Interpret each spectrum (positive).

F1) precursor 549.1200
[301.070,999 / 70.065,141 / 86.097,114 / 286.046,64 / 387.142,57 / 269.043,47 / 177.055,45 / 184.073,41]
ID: By mass alone: 86.097 C5H12N+, 70.065 C4H8N+. No confident formula. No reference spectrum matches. It comes off at 212 s.

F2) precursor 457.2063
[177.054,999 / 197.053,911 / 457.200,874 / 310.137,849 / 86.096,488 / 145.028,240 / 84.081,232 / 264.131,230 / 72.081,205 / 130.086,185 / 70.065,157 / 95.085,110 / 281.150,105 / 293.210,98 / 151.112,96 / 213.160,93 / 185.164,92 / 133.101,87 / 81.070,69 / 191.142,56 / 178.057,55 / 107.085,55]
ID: By mass alone: 151.112 C10H15O+, 133.101 C10H13+, 130.086 C6H12NO2+, 107.085 C8H11+, 95.085 C7H11+, 86.096 C5H12N+, 84.081 C5H10N+, 81.070 C6H9+, 72.081 C4H10N+, 70.065 C4H8N+. No confident formula. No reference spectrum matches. It comes off at 209 s.

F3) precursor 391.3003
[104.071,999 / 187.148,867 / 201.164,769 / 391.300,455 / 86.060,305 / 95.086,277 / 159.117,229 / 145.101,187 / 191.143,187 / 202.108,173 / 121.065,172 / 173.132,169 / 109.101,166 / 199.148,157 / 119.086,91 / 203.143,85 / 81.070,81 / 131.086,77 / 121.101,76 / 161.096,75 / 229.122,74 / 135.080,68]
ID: By mass alone: 173.132 C13H17+, 159.117 C12H15+, 145.101 C11H13+, 135.080 C9H11O+, 131.086 C10H11+, 121.101 C9H13+, 121.065 C8H9O+, 119.086 C9H11+, 109.101 C8H13+, 104.071 C4H10NO2+, 95.086 C7H11+, 86.060 C4H8NO+, 81.070 C6H9+. No confident formula. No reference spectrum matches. It comes off at 233 s.

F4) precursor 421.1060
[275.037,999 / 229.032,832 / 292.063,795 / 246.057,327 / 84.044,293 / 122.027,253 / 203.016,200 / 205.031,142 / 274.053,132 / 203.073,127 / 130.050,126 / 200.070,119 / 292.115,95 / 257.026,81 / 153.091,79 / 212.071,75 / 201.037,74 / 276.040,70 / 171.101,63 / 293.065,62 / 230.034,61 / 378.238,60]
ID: C19H21N2O7S+; most likely C19H20N2O7S as [M+H]+. No structure assigned. Class: Carboxylic acids and derivatives. It comes off at 191 s.
Candidates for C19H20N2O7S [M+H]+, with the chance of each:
- CC1=C(SCC(NC(=O)CCC(N)C(=O)O)C(=O)O)C(=O)c2ccccc2C1=O (in silico) (0.15)
- NC(CCC(=O)SCC(N=Cc1cc(O)c2ccccc2c1O)C(=O)O)C(=O)O (in silico) (0.03)
- NC(CCC(=O)NC(CSCC1=CC(=O)c2ccccc2C1=O)C(=O)O)C(=O)O (in silico) (0.03)
- not listed (0.79)
Peak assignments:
- 84.044 = C4H6NO+
- 122.027 = C3H8NO2S+
- 130.050 = C5H8NO3+
- 153.091 = C9H13O2+
- 171.101 = C9H15O3+
- 200.070 = C12H10NO2+
- 201.037 = C12H9OS+
- 203.016 = C11H7O2S+
- 203.073 = C9H15O3S+
- 205.031 = C11H9O2S+
- 229.032 = C13H9O2S+
- 246.057 = C13H12NO2S+
- 257.026 = C14H9O3S+
- 274.053 = C14H12NO3S+
- 275.037 = C14H11O4S+
- 292.063 = C14H14NO4S+

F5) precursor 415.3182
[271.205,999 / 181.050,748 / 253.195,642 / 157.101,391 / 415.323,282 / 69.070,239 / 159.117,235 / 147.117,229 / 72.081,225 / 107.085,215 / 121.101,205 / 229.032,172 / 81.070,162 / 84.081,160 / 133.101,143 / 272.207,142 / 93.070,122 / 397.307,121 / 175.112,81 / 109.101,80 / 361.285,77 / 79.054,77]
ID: Mass differences fit H2O to 397.307. By mass alone: 159.117 C12H15+, 157.101 C12H13+, 147.117 C11H15+, 133.101 C10H13+, 121.101 C9H13+, 109.101 C8H13+, 107.085 C8H11+, 93.070 C7H9+, 84.081 C5H10N+, 81.070 C6H9+, 79.054 C6H7+, 72.081 C4H10N+, 69.070 C5H9+. No confident formula. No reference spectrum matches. It comes off at 227 s.

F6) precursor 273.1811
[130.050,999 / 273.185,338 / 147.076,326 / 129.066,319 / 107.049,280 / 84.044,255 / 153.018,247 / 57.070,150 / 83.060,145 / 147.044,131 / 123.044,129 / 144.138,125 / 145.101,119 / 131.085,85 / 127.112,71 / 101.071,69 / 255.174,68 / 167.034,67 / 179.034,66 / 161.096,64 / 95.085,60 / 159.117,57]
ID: Tentatively N-octanoylglutamine, CCCCCCCC(=O)NC(CCC(N)=O)C(=O)O (C13H24N2O4, [M+H]+). It comes off at 221 s.
Candidates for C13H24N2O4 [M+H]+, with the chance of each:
- N-octanoylglutamine, CCCCCCCC(=O)NC(CCC(N)=O)C(=O)O (0.60)
- not listed (0.40)
Peak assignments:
- 57.070 = C4H9+
- 83.060 = C4H7N2+
- 84.044 = C4H6NO+
- 95.085 = C7H11+
- 101.071 = C4H9N2O+
- 107.049 = C7H7O+
- 123.044 = C7H7O2+
- 127.112 = C8H15O+
- 129.066 = C5H9N2O2+
- 130.050 = C5H8NO3+
- 131.085 = C10H11+
- 144.138 = C8H18NO+
- 145.101 = C11H13+
- 147.044 = C9H7O2+
- 147.076 = C5H11N2O3+
- 159.117 = C12H15+
- 161.096 = C11H13O+

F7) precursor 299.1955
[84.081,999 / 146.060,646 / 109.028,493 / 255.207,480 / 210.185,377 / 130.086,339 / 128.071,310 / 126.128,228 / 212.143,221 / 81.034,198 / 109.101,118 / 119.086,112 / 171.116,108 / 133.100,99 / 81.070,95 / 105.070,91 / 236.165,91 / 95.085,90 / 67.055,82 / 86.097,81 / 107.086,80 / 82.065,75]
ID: Mass differences fit CO2 to 255.207. By mass alone: 133.100 C10H13+, 130.086 C6H12NO2+, 128.071 C6H10NO2+, 126.128 C8H16N+, 119.086 C9H11+, 109.101 C8H13+, 109.028 C6H5O2+, 107.086 C8H11+, 105.070 C8H9+, 95.085 C7H11+, 86.097 C5H12N+, 84.081 C5H10N+, 82.065 C5H8N+, 81.070 C6H9+, 81.034 C5H5O+, 67.055 C5H7+. Formula candidates: C15H27N2O4+ (score 0.49, explains 100%). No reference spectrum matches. It comes off at 235 s.

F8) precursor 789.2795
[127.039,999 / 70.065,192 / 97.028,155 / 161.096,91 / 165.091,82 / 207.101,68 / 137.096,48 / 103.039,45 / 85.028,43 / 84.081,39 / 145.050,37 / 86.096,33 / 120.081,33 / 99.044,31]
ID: By mass alone: 127.039 C6H7O3+, 97.028 C5H5O2+, 70.065 C4H8N+. No confident formula. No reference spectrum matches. It comes off at 206 s.

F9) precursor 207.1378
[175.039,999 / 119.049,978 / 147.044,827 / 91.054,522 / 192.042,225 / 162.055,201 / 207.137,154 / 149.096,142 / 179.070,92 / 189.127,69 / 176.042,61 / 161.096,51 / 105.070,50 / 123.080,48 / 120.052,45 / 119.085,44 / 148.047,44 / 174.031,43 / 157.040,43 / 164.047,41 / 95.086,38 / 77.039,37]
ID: Composition C13H19O2+; not identified further. A better scan would help confirm this. It comes off at 185 s.

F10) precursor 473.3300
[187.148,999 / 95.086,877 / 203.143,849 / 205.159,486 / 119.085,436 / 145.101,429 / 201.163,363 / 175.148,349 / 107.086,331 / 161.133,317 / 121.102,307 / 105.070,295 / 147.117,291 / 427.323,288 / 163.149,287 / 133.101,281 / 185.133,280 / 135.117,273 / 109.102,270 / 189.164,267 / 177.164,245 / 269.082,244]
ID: By mass alone: 163.149 C12H19+, 161.133 C12H17+, 147.117 C11H15+, 145.101 C11H13+, 133.101 C10H13+, 121.102 C9H13+, 119.085 C9H11+, 109.102 C8H13+, 107.086 C8H11+, 105.070 C8H9+, 95.086 C7H11+. No confident formula. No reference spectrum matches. It comes off at 230 s.

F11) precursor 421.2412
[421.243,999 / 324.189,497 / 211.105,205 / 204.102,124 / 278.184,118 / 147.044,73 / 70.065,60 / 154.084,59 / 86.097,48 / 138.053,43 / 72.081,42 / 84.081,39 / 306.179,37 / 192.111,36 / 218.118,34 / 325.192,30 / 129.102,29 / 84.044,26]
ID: Ion formula probably C19H34N4NaO5+. A better scan would help confirm this. It comes off at 182 s.
Peak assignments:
- 70.065 = C4H8N+
- 72.081 = C4H10N+
- 84.044 = C4H6NO+
- 84.081 = C5H10N+
- 86.097 = C5H12N+
- 129.102 = C6H13N2O+
- 138.053 = C5H9NNaO2+
- 147.044 = C9H7O2+
- 154.084 = C6H13NNaO2+
- 192.111 = C8H15N3NaO+
- 204.102 = C12H14NO2+
- 211.105 = C8H16N2NaO3+
- 218.118 = C13H16NO2+
- 278.184 = C13H25N3NaO2+
- 306.179 = C14H25N3NaO3+
- 324.189 = C14H27N3NaO4+
- 421.243 = precursor

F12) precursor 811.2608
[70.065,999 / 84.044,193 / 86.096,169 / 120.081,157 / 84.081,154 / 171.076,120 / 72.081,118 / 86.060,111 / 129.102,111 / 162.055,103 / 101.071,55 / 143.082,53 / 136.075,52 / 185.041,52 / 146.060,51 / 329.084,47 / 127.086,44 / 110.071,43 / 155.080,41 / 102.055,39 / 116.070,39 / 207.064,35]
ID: By mass alone: 171.076 C7H11N2O3+, 143.082 C6H11N2O2+, 129.102 C6H13N2O+, 120.081 C8H10N+, 101.071 C4H9N2O+, 86.096 C5H12N+, 86.060 C4H8NO+, 84.081 C5H10N+, 84.044 C4H6NO+, 72.081 C4H10N+, 70.065 C4H8N+. No confident formula. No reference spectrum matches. It comes off at 207 s.

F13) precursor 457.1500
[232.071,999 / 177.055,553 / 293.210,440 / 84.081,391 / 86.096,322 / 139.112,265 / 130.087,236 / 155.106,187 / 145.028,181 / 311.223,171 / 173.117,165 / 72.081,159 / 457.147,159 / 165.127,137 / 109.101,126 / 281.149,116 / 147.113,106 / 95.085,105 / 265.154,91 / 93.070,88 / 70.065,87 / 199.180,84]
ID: By mass alone: 173.117 C9H17O3+, 165.127 C11H17O+, 155.106 C9H15O2+, 139.112 C9H15O+, 130.087 C6H12NO2+, 109.101 C8H13+, 95.085 C7H11+, 93.070 C7H9+, 86.096 C5H12N+, 84.081 C5H10N+, 72.081 C4H10N+, 70.065 C4H8N+. No confident formula. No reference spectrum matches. It comes off at 214 s.

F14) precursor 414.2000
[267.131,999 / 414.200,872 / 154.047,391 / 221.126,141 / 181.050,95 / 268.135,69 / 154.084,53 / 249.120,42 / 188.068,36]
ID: C20H29N3NaO5+; most likely C20H29N3O5 as [M+Na]+. No structure assigned. It comes off at 220 s.
Peak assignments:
- 154.047 = C5H9NNaO3+
- 154.084 = C6H13NNaO2+
- 181.050 = C9H9O4+
- 221.126 = C10H18N2NaO2+
- 249.120 = C11H18N2NaO3+
- 267.131 = C11H20N2NaO4+
- 414.200 = precursor

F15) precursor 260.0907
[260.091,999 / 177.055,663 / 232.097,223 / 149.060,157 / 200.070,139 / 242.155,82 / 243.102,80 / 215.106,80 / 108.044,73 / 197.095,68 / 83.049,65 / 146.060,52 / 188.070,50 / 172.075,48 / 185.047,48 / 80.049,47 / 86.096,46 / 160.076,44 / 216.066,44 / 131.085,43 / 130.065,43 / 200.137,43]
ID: Ion formula probably C14H14NO4+. It comes off at 186 s.
Peak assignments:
- 80.049 = C5H6N+
- 83.049 = C5H7O+
- 108.044 = C6H6NO+
- 130.065 = C9H8N+
- 131.085 = C10H11+
- 146.060 = C9H8NO+
- 149.060 = C9H9O2+
- 160.076 = C10H10NO+
- 172.075 = C11H10NO+
- 177.055 = C10H9O3+
- 188.070 = C11H10NO2+
- 200.070 = C12H10NO2+
- 216.066 = C12H10NO3+
- 232.097 = C13H14NO3+
- 260.091 = precursor

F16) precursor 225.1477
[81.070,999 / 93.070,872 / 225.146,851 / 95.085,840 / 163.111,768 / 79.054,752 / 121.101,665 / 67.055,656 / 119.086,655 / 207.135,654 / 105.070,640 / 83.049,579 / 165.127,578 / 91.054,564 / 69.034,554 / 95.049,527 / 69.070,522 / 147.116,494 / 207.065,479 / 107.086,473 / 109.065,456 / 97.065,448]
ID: Mass differences fit C2H4O2 to 165.127. By mass alone: 165.127 C11H17O+, 163.111 C11H15O+, 147.116 C11H15+, 121.101 C9H13+, 119.086 C9H11+, 109.065 C7H9O+, 107.086 C8H11+, 105.070 C8H9+, 97.065 C6H9O+, 95.085 C7H11+, 95.049 C6H7O+, 93.070 C7H9+, 91.054 C7H7+, 83.049 C5H7O+, 81.070 C6H9+, 79.054 C6H7+, 69.070 C5H9+, 69.034 C4H5O+, 67.055 C5H7+. No confident formula. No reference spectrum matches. It comes off at 208 s.

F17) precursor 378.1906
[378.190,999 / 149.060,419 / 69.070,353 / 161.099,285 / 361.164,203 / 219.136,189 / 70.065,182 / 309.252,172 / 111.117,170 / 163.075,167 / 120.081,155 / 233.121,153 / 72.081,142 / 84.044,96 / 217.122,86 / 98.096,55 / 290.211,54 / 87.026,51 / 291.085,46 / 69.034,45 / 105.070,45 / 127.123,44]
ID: Ion formula probably C20H28NO6+. It comes off at 197 s.
Peak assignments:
- 69.034 = C4H5O+
- 69.070 = C5H9+
- 70.065 = C4H8N+
- 72.081 = C4H10N+
- 84.044 = C4H6NO+
- 98.096 = C6H12N+
- 105.070 = C8H9+
- 111.117 = C8H15+
- 120.081 = C8H10N+
- 149.060 = C9H9O2+
- 163.075 = C10H11O2+
- 217.122 = C14H17O2+
- 290.211 = C18H28NO2+
- 361.164 = C20H25O6+
- 378.190 = precursor

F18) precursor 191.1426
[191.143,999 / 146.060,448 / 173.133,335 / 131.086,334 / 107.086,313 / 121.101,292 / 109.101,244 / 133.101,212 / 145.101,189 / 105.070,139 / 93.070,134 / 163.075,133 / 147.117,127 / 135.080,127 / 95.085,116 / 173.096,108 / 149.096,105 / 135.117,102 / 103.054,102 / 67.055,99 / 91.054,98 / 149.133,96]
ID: Composition C13H19O+; not identified further. It comes off at 226 s.
Peak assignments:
- 67.055 = C5H7+
- 91.054 = C7H7+
- 93.070 = C7H9+
- 95.085 = C7H11+
- 103.054 = C8H7+
- 105.070 = C8H9+
- 107.086 = C8H11+
- 109.101 = C8H13+
- 121.101 = C9H13+
- 131.086 = C10H11+
- 133.101 = C10H13+
- 135.080 = C9H11O+
- 135.117 = C10H15+
- 145.101 = C11H13+
- 147.117 = C11H15+
- 149.096 = C10H13O+
- 149.133 = C11H17+
- 173.133 = C13H17+
- 191.143 = precursor

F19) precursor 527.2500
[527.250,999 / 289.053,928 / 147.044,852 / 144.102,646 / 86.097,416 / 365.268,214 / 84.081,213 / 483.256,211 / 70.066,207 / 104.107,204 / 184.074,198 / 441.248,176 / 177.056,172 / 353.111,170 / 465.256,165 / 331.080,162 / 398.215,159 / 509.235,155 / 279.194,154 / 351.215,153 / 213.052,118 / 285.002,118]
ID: By mass alone: 144.102 C7H14NO2+, 104.107 C5H14NO+, 86.097 C5H12N+, 84.081 C5H10N+, 70.066 C4H8N+. No confident formula. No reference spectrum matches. It comes off at 230 s.

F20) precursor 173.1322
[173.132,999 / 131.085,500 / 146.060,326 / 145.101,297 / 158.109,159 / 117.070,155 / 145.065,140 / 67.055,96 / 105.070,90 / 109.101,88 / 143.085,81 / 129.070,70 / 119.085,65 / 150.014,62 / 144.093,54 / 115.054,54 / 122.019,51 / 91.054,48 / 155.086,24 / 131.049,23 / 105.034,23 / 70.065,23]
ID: Ion formula probably C13H17+. It comes off at 216 s.
Peak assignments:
- 67.055 = C5H7+
- 91.054 = C7H7+
- 105.070 = C8H9+
- 109.101 = C8H13+
- 115.054 = C9H7+
- 117.070 = C9H9+
- 119.085 = C9H11+
- 129.070 = C10H9+
- 131.085 = C10H11+
- 143.085 = C11H11+
- 144.093 = C11H12+•
- 145.101 = C11H13+
- 158.109 = C12H14+•
- 173.132 = precursor

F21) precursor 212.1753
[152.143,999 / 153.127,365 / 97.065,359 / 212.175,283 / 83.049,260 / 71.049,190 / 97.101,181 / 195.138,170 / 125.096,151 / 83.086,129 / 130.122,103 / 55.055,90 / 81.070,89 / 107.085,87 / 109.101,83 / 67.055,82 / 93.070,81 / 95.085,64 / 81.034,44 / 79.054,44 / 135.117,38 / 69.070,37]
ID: Ion formula probably C11H22N3O+. It comes off at 206 s.
Peak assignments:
- 55.055 = C4H7+
- 67.055 = C5H7+
- 71.049 = C4H7O+
- 79.054 = C6H7+
- 81.034 = C5H5O+
- 81.070 = C6H9+
- 83.049 = C5H7O+
- 83.086 = C6H11+
- 93.070 = C7H9+
- 95.085 = C7H11+
- 97.065 = C6H9O+
- 97.101 = C7H13+
- 107.085 = C8H11+
- 109.101 = C8H13+
- 125.096 = C8H13O+
- 130.122 = C7H16NO+
- 152.143 = C10H18N+
- 153.127 = C10H17O+
- 212.175 = precursor

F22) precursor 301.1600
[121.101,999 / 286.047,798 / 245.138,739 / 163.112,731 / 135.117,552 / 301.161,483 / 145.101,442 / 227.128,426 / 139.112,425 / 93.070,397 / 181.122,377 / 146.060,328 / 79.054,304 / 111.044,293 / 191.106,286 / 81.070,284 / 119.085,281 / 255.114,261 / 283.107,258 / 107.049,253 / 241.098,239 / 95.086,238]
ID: By mass alone: 163.112 C11H15O+, 145.101 C11H13+, 139.112 C9H15O+, 135.117 C10H15+, 119.085 C9H11+, 111.044 C6H7O2+, 107.049 C7H7O+, 95.086 C7H11+, 93.070 C7H9+, 81.070 C6H9+, 79.054 C6H7+. No confident formula. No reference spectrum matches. It comes off at 195 s.

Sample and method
Source given for the study: C57BL/6N
Acquired on: Q Exactive
Preparation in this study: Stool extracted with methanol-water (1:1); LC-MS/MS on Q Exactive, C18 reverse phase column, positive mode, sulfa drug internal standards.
Sample metadata: method: C18 reverse phase, positive mode, Q Exactive; time: surgery; material: control food; extract: methanol-water (1:1); latitude and longitude as deposited: 42.06 N, 87.67 W
Dataset: ONR Primary - Stool
